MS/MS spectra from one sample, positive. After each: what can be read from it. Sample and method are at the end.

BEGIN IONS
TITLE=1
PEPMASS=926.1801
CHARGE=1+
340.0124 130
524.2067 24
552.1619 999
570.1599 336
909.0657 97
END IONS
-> Best ion formula, uncertain: C28H47N7O20P3S+. Estimated probability 0.63. Retention 26.3 min.
Candidates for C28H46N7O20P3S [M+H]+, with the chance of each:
  CCC(O)(CC(=O)O)CC(=O)SCCNC(=O)CCNC(=O)C(O)C(C)(C)COP(=O)(O)OP(=O)(O)OCC1OC(n2cnc3c(N)ncnc32)C(O)C1OP(=O)(O)O 0.19
  3-hydroxypimeloyl-CoA, CC(C)(COP(=O)(O)OP(=O)(O)OCC1OC(n2cnc3c(N)ncnc32)C(O)C1OP(=O)(O)O)C(O)C(=O)NCCC(=O)NCCSC(=O)CC(O)CCCC(=O)O 0.04
  not listed 0.77

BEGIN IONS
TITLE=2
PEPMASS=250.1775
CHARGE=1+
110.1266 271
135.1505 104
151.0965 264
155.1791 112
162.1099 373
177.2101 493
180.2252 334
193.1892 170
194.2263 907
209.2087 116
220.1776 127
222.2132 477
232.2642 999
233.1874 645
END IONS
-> Best ion formula, uncertain: C13H25NNaO2+. This ion alone may not settle the call. Much of the strong signal is not assigned to this ion. Retention 27.0 min.

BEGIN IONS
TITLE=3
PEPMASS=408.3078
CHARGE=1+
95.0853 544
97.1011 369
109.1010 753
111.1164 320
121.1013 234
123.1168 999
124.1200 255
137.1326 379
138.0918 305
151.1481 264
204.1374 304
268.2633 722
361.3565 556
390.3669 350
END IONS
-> Small ions: 151.1481 C11H19+, 138.0918 C8H12NO+, 137.1326 C10H17+, 123.1168 C9H15+, 121.1013 C9H13+, 111.1164 C8H15+, 109.1010 C8H13+, 97.1011 C7H13+, 95.0853 C7H11+. Retention 27.6 min.

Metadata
Organism or sample type: Homo sapiens
MS platform: LTQ Orbitrap Velos
Preparation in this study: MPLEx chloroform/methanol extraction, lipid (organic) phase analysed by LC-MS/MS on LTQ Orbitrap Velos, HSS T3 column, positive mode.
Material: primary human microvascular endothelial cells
Time: 36 h
Extract: MPLEx chloroform phase (lipids)
Treatment: icMERS-CoV infection
Method: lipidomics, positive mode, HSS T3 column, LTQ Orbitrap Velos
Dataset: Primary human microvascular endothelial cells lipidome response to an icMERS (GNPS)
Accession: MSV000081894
